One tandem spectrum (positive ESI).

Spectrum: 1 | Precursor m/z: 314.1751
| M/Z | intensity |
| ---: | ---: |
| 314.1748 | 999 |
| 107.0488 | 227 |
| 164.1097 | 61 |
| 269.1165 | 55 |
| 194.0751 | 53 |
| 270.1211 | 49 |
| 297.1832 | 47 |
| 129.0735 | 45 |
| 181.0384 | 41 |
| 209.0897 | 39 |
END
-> The ion is C19H24NO3+. tR 52 s.

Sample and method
Sample origin: Homo sapiens
Acquired on: maXis
Method: RP C18 LC-MS/MS positive, maXis qTOF
Extract: 90% ethanol
Material: feces (swab extract)
Data set: AMG 500 antibiotics 09222016
MassIVE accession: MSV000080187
